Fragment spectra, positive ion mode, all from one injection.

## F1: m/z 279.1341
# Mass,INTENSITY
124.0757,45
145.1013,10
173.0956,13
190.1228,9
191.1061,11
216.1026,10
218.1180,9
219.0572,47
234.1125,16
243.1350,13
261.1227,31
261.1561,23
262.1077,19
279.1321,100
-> Best ion formula, uncertain: C14H19N2O4+. A better scan would help confirm this. Eluted at 3.8 min.
Annotated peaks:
- 124.0757 C7H10NO+
- 145.1013 C11H13+
- 173.0956 C12H13O+
- 190.1228 C12H16NO+ loss of C2H3NO3
- 191.1061 C12H15O2+ loss of C2H4N2O2
- 216.1026 C13H14NO2+ loss of CH5NO2
- 218.1180 C13H16NO2+ loss of CH3NO2
- 234.1125 C13H16NO3+ loss of CH3NO
- 261.1227 C14H17N2O3+ loss of H2O
- 262.1077 C14H16NO4+ loss of NH3
- 279.1321 C14H19N2O4+ precursor

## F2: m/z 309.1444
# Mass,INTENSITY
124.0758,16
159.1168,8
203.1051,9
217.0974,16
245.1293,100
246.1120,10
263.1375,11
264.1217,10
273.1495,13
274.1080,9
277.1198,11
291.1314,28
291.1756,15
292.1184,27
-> Tentative formulas, best first: C15H21N2O5+ (58% of fragment height). Top candidate: [M+H]+ of C15H20N2O5. Assuming C15H21N2O5+: fragments: 292.1184 C15H18NO5+, 274.1080 C15H16NO4+, 246.1120 C14H16NO3+, 245.1293 C14H17N2O2+, 217.0974 C12H13N2O2+, 159.1168 C12H15+, 124.0758 C7H10NO+. Mass differences fit NH3 to 292.1184, CH2O2 + H2O to 245.1293. Eluted at 3.9 min.

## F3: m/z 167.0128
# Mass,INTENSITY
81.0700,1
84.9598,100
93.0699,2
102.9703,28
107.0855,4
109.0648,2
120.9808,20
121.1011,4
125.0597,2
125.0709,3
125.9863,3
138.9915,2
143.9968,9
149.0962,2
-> Likely inorganic or metal-containing ion. Eluted at 3.9 min.

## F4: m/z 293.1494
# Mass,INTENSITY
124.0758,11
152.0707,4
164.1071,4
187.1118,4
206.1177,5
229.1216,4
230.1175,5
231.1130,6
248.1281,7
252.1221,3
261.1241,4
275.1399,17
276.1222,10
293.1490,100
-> Ion C15H21N2O4+, likely [M+H]+ of C15H20N2O4; structure open. Eluted at 3.9 min.
Annotated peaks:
- 124.0758 C7H10NO+
- 152.0707 C8H10NO2+
- 164.1071 C10H14NO+
- 187.1118 C13H15O+
- 206.1177 C12H16NO2+ loss of C3H5NO2
- 230.1175 C14H16NO2+ loss of CH5NO2
- 231.1130 C13H15N2O2+ loss of C2H6O2
- 248.1281 C14H18NO3+ loss of CH3NO
- 252.1221 C13H18NO4+ loss of C2H3N
- 261.1241 C14H17N2O3+ loss of CH4O
- 275.1399 C15H19N2O3+ loss of H2O
- 276.1222 C15H18NO4+ loss of NH3
- 293.1490 C15H21N2O4+ precursor
Structure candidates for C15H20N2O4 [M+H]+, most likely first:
- 0.17 Bripiodionen, CC(C)C1OC(=C2C(=O)C(CC(N)=O)N=C2O)C=CC1C
- 0.09 Epiderstatin, CC1CC(C)C(O)=NC1=CC(=O)CC1CC(=O)N=C(O)C1
- 0.74 something else

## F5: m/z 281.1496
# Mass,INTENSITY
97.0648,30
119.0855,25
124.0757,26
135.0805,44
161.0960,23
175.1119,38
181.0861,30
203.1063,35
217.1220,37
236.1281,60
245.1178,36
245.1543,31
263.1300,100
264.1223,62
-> Mass differences fit NH3 to 264.1223, CH3NO to 236.1281. Small ions: 135.0805 C9H11O+, 124.0757 C7H10NO+, 119.0855 C9H11+, 97.0648 C6H9O+. Eluted at 3.9 min.

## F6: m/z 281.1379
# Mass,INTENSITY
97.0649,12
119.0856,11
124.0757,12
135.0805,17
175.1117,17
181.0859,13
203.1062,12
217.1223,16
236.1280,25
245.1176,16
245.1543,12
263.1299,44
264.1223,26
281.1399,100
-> Mass differences fit 2 H2O to 245.1176, CH2O2 + H2O to 217.1223, C6H10O4 to 135.0805, C6H10O5 to 119.0856. Small ions: 135.0805 C9H11O+, 124.0757 C7H10NO+, 119.0856 C9H11+, 97.0649 C6H9O+. Eluted at 3.9 min.

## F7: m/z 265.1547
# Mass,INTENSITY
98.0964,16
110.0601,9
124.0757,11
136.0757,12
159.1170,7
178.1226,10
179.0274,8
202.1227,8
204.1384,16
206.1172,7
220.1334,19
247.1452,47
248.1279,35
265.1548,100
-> Composition C14H21N2O3+; not identified further. Eluted at 4.0 min.
Annotated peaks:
- 98.0964 C6H12N+
- 110.0601 C6H8NO+
- 124.0757 C7H10NO+
- 136.0757 C8H10NO+
- 159.1170 C12H15+
- 178.1226 C11H16NO+ loss of C3H5NO2
- 202.1227 C13H16NO+ loss of CH5NO2
- 204.1384 C13H18NO+ loss of CH3NO2
- 206.1172 C12H16NO2+ loss of C2H5NO
- 220.1334 C13H18NO2+ loss of CH3NO
- 248.1279 C14H18NO3+ loss of NH3
- 265.1548 C14H21N2O3+ precursor

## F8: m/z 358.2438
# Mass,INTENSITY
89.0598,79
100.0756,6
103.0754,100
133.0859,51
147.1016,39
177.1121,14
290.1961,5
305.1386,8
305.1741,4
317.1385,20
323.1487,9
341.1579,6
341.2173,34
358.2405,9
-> [M+NH4]+ of C15H32O8; best candidate, uncertain: COCCOCCOCCOCCOCCOCCOCCO. Eluted at 4.0 min.
Annotated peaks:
- 89.0598 C4H9O2+
- 103.0754 C5H11O2+
- 133.0859 C6H13O3+
- 147.1016 C7H15O3+
- 177.1121 C8H17O4+
- 290.1961 C14H28NO5+ loss of CH8O3
- 341.2173 C15H33O8+ loss of NH3
- 358.2405 C15H36NO8+ precursor
Structure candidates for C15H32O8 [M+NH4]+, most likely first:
- 0.70 COCCOCCOCCOCCOCCOCCOCCO
- 0.30 something else

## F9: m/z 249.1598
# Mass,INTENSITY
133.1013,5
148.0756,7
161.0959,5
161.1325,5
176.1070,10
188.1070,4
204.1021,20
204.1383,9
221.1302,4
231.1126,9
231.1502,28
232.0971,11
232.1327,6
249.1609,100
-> Best ion formula, uncertain: C14H21N2O2+. Eluted at 4.0 min.
Annotated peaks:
- 133.1013 C10H13+
- 148.0756 C9H10NO+
- 161.0959 C11H13O+ loss of C3H8N2O
- 161.1325 C12H17+ loss of C2H4N2O2
- 176.1070 C11H14NO+ loss of C3H7NO
- 188.1070 C12H14NO+ loss of C2H7NO
- 204.1021 C12H14NO2+ loss of C2H7N
- 204.1383 C13H18NO+ loss of CH3NO
- 232.1327 C14H18NO2+ loss of NH3
- 249.1609 C14H21N2O2+ precursor

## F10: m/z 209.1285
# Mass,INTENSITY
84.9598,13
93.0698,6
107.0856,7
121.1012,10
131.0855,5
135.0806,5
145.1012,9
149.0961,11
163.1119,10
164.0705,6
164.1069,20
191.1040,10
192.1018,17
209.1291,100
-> Best ion formula, uncertain: C11H17N2O2+. Eluted at 4.0 min.
Annotated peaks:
- 93.0698 C7H9+
- 107.0856 C8H11+
- 121.1012 C9H13+ loss of C2H4N2O2
- 131.0855 C10H11+ loss of CH6N2O2
- 135.0806 C9H11O+ loss of C2H6N2O
- 149.0961 C10H13O+ loss of CH4N2O
- 164.0705 C9H10NO2+ loss of C2H7N
- 164.1069 C10H14NO+ loss of CH3NO
- 192.1018 C11H14NO2+ loss of NH3
- 209.1291 C11H17N2O2+ precursor

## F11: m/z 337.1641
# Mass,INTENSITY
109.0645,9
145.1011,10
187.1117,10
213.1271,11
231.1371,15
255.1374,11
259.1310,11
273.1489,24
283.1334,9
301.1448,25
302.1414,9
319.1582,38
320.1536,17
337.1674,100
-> Mass differences fit 3 H2O to 283.1334, CH2O2 + H2O to 273.1489. Small ions: 145.1011 C11H13+, 109.0645 C7H9O+. Eluted at 4.0 min.

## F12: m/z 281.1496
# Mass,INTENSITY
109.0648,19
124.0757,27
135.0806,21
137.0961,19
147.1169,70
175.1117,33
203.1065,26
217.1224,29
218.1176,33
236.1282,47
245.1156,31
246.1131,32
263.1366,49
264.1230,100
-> Mass differences fit NH3 to 264.1230, H2O + NH3 to 246.1131, CH3NO to 236.1282. Small ions: 147.1169 C11H15+, 137.0961 C9H13O+, 135.0806 C9H11O+, 124.0757 C7H10NO+, 109.0648 C7H9O+. Eluted at 4.1 min.

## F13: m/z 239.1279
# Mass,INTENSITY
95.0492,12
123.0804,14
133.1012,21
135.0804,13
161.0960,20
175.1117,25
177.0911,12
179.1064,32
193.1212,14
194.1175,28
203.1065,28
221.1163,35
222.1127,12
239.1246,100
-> Mass differences fit 2 H2O to 203.1065, C2H4O2 to 179.1064, CH2O2 + H2O to 175.1117. Small ions: 135.0804 C9H11O+, 133.1012 C10H13+, 123.0804 C8H11O+, 95.0492 C6H7O+. Eluted at 4.2 min.

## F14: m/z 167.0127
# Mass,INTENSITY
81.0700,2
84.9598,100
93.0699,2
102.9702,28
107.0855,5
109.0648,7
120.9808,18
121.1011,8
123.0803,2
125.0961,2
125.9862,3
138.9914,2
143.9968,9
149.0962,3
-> Likely inorganic or metal-containing ion. Eluted at 4.2 min.

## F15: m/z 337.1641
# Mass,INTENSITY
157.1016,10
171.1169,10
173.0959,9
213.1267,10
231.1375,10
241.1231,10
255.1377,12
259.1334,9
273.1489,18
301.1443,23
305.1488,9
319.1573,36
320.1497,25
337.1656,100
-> Ion C18H25O6+, likely [M+H]+ of C18H24O6; structure open. Eluted at 4.2 min.
Annotated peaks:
- 157.1016 C12H13+
- 171.1169 C13H15+
- 173.0959 C12H13O+
- 213.1267 C15H17O+
- 231.1375 C15H19O2+
- 241.1231 C16H17O2+ loss of C2H8O4
- 255.1377 C17H19O2+ loss of CH6O4
- 259.1334 C16H19O3+ loss of C2H6O3
- 273.1489 C17H21O3+ loss of CH2O2 + H2O
- 301.1443 C18H21O4+ loss of 2 H2O
- 337.1656 C18H25O6+ precursor

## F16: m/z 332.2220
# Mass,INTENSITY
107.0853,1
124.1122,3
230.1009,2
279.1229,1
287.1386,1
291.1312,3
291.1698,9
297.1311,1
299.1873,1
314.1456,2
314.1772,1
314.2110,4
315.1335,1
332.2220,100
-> Composition C20H30NO3+; not identified further. A better scan would help confirm this. Eluted at 4.2 min.

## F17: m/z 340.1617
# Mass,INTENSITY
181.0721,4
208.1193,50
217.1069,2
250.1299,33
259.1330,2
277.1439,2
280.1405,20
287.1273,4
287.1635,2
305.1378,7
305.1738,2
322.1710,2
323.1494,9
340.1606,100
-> Mass differences fit C2H4O2 to 280.1405, C5H8O4 to 208.1193. Eluted at 4.2 min.

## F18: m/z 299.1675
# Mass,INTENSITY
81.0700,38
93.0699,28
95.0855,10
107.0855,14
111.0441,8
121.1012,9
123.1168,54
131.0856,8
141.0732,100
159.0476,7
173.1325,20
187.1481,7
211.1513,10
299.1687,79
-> Tentative formulas, best first: C16H27O3S+ (97% of fragment height). Assuming C16H27O3S+: fragment formulas: 211.1513 C13H23S+, 187.1481 C14H19+, 173.1325 C13H17+, 159.0476 C7H11O2S+, 141.0732 C8H13S+, 131.0856 C10H11+, 123.1168 C9H15+, 121.1012 C9H13+, 111.0441 C6H7O2+, 107.0855 C8H11+, 95.0855 C7H11+, 93.0699 C7H9+, 81.0700 C6H9+. Eluted at 4.4 min.

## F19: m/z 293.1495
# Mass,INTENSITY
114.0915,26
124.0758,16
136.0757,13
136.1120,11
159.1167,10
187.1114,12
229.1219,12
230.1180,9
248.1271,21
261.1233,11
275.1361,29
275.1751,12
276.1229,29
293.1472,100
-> Mass differences fit NH3 to 276.1229, CH4O to 261.1233, CH3NO to 248.1271. Small ions: 159.1167 C12H15+, 136.1120 C9H14N+, 136.0757 C8H10NO+, 124.0758 C7H10NO+, 114.0915 C6H12NO+. Possible markers: 136.0757 (tyrosine immonium). Eluted at 4.4 min.

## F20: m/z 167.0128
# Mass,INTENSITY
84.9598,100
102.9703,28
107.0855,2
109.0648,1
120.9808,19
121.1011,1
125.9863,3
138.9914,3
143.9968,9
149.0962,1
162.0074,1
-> Likely inorganic or metal-containing ion. Eluted at 4.5 min.

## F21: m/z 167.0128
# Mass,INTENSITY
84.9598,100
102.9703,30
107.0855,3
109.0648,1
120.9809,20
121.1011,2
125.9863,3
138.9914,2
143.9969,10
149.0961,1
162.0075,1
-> Likely inorganic or metal-containing ion. Eluted at 4.6 min.

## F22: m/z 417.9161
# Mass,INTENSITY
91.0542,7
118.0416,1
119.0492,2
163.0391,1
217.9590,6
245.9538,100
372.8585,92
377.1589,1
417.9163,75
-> Likely inorganic or metal-containing ion. Eluted at 4.6 min.

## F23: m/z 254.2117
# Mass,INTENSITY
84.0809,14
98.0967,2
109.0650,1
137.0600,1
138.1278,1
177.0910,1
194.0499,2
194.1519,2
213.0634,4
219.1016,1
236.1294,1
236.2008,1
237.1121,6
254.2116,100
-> Best ion formula, uncertain: C15H28NO2+. Eluted at 4.7 min.
Annotated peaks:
- 84.0809 C5H10N+
- 98.0967 C6H12N+
- 109.0650 C7H9O+
- 137.0600 C8H9O2+
- 138.1278 C9H16N+
- 236.2008 C15H26NO+ loss of H2O
- 254.2116 C15H28NO2+ precursor

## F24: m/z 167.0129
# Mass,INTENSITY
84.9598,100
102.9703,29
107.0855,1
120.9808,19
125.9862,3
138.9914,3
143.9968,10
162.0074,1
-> Likely inorganic or metal-containing ion. Eluted at 4.7 min.

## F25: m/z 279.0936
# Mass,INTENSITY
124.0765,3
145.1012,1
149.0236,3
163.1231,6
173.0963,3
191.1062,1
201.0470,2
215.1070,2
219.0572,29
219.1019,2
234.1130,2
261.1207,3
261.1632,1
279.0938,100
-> Best ion formula, uncertain: C18H16OP+. A better scan would help confirm this. Eluted at 4.7 min.

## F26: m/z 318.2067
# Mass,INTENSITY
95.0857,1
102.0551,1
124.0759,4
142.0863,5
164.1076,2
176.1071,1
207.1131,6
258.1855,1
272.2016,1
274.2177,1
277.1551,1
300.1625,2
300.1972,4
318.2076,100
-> Best ion formula, uncertain: C19H28NO3+. Eluted at 4.7 min.

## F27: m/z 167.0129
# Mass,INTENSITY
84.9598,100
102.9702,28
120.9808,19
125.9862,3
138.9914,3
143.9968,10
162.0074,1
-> Likely inorganic or metal-containing ion. Eluted at 4.8 min.

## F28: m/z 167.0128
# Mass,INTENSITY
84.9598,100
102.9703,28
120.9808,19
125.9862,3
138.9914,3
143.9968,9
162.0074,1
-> Likely inorganic or metal-containing ion. Eluted at 5.0 min.

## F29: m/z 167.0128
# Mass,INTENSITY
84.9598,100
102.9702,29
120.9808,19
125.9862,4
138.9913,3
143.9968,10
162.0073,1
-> Likely inorganic or metal-containing ion. Eluted at 5.1 min.

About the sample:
Source given for the study: environmental samples
Mass spectrometer: Q Exactive
Study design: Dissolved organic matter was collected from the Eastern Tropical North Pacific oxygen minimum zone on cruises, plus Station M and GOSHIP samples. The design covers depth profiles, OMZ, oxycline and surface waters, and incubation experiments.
Setting: oxycline
Method: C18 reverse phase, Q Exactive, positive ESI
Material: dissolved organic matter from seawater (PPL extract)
Extract: solid phase extraction (PPL), methanol
Title: Lab ETNP 2017 and 2018
Keywords: DOM, marine metabolomes
